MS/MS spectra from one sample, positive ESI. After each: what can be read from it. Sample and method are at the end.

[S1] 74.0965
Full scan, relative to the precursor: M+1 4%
53.5522	124
56.2457	99
57.9092	113
58.0655	999	C3H8N+
63.4898	126
-> The ion is C4H12N+. It comes off at 1511 s. CE 53.
Chance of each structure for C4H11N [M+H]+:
0.14 Sec-Butylamine, CCC(C)N
0.10 Diethylamine, CCNCC
0.08 N-Isopropylmethylamine, CNC(C)C
0.08 N-Butylamine, CCCCN
0.07 N-methylpropylamine, CCCNC
0.53 other

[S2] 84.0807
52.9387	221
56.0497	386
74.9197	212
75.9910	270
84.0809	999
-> The ion is C5H10N+. May be an in-source fragment. The spectrum may be mixed. It comes off at 1514 s. CE 53.

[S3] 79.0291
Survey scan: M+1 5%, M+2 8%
52.0186	999	C3H2N+
57.8669	69
73.3240	69
-> Ion C4H3N2+, likely [M+H]+ of C4H2N2; structure open. This scan alone may not settle the call. It comes off at 1510 s. CE 53.

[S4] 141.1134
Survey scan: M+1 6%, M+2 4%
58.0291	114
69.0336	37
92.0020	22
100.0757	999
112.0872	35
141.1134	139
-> Tentative composition C6H13N4+. This scan alone may not settle the call. It comes off at 1500 s. CE 53.

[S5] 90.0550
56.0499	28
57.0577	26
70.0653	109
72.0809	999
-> The ion is C3H8NO2+. Much of the strong signal is not assigned to this ion. The spectrum may be mixed. It comes off at 1503 s. CE 53.

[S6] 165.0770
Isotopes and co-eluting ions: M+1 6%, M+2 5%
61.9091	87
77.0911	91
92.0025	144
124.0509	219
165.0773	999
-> The ion is C7H9N4O+. This scan alone may not settle the call. It comes off at 1507 s. CE 53.

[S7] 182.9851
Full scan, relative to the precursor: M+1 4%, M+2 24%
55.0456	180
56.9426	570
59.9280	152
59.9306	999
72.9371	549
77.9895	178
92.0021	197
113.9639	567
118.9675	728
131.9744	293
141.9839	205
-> Reads as inorganic or metal-containing ion. It comes off at 1513 s. CE 53.

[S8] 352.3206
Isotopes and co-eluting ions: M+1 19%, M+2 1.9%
55.0547	115	C4H7+
57.0787	39
67.0544	220	C5H7+
70.0652	92	C4H8N+
72.0809	911	C4H10N+
81.0698	163	C6H9+
90.0914	173	C4H12NO+
92.0012	73
95.0856	74	C7H11+
144.1917	49
320.9378	55
352.3214	999	C22H42NO2+ precursor
-> Tentatively 2-(dimethylamino)ethyl (9Z,12Z)-octadeca-9,12-dienoate, CCCCCC=CCC=CCCCCCCCC(=O)OCCN(C)C or a related isomer (C22H41NO2, [M+H]+). Likely class: Fatty Acyls. It comes off at 1507 s. CE 53.
Chance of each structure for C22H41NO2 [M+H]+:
0.54 2-(dimethylamino)ethyl (9Z,12Z)-octadeca-9,12-dienoate, CCCCCC=CCC=CCCCCCCCC(=O)OCCN(C)C
0.05 N-(1-hydroxybutan-2-yl)octadeca-9,12-dienamide, CCCCCC=CCC=CCCCCCCCC(=O)NC(CC)CO
0.41 other

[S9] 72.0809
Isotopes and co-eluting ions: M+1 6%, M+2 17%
53.9313	31
55.0545	40	C4H7+
56.0500	76	C3H6N+
57.0577	173
70.0654	62
72.0809	999	C4H10N+ precursor
-> The ion is C4H10N+. May be an in-source fragment. It comes off at 1507 s. CE 53.

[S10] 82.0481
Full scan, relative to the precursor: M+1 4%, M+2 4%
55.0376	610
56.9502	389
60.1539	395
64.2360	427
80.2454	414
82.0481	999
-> The ion is C4H5N2+. What was isolated is the M+1 isotope of that ion. It comes off at 1510 s. CE 53.

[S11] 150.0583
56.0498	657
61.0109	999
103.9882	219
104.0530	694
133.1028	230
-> Neutral losses: CH2O2 to 104.0530. Low-mass fragments fit 56.0498 C3H6N+. It comes off at 1513 s. CE 53.

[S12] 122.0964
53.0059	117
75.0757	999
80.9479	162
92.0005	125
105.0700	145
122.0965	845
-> The ion is C8H12N+. Much of the strong signal is not assigned to this ion. The spectrum may be mixed. It comes off at 1514 s. CE 53.

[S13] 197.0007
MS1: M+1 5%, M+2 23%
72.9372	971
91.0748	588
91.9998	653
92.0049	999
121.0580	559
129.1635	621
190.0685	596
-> Reads as inorganic or metal-containing ion. This scan alone may not settle the call. It comes off at 1507 s. CE 53.

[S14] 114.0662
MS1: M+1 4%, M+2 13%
50.0718	5
72.0444	15	C3H6NO+
86.0714	64	C3H8N3+
92.0031	6
94.8904	6
96.0029	6
104.0819	40
106.1293	6
114.0663	999	C4H8N3O+ precursor
-> Tentatively Creatinine, CN1CC(=O)NC1=N (C4H7N3O, [M+H]+). This scan alone may not settle the call. It comes off at 1507 s. CE 53.
Chance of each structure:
0.67 Creatinine, CN1CC(=O)NC1=N as [M+H]+
0.05 Creatine, CN(CC(=O)O)C(=N)N as [M+H-H2O]+
0.28 other

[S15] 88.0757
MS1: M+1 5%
51.9403	16
70.0653	318	C4H8N+
71.0129	206
72.9517	20
88.0758	999	C4H10NO+ precursor
-> Ion C4H10NO+, likely [M+H]+ of C4H9NO; structure open. It comes off at 1510 s. CE 53.
Chance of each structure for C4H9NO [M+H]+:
0.26 2-(1-Aziridinyl)ethanol, OCCN1CC1
0.03 (1-methylaziridin-2-yl)methanol, CN1CC1CO
0.03 1-(methylamino)prop-2-en-1-ol, C=CC(O)NC
0.68 other

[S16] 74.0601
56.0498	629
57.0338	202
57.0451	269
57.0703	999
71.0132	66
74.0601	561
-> Ion C3H8NO+, likely [M+H]+ of C3H7NO; structure open. The spectrum may be mixed. It comes off at 1504 s. CE 53.

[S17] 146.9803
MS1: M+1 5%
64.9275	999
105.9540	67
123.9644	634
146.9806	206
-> Reads as inorganic or metal-containing ion. It comes off at 1510 s. CE 53.

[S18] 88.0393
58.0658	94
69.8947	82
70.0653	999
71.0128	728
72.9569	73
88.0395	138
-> The ion is C3H6NO2+. The spectrum may be mixed. It comes off at 1501 s. CE 53.

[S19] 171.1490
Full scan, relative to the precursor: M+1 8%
52.8993	92
55.0545	290	C4H7+
69.9647	86
72.0445	999	C3H6NO+
79.8703	104
83.0858	243	C6H11+
88.0393	142
89.0710	411	C3H9N2O+
92.0029	470
130.0867	116
130.1590	241
171.1494	675	C9H19N2O+ precursor
-> Tentatively 3-Cyclohexyl-1,1-dimethylurea, CN(C)C(=O)NC1CCCCC1 (C9H18N2O, [M+H]+). It comes off at 1504 s. CE 53.
Chance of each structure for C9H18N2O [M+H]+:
0.58 3-Cyclohexyl-1,1-dimethylurea, CN(C)C(=O)NC1CCCCC1
0.10 N,N,4,4,6-pentamethyl-5,6-dihydro-1,3-oxazin-2-amine, CC1CC(C)(C)N=C(N(C)C)O1
0.32 other

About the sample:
Acquired on: Thermo Q Exactive Orbitrap
Run type: pooled QC
Sample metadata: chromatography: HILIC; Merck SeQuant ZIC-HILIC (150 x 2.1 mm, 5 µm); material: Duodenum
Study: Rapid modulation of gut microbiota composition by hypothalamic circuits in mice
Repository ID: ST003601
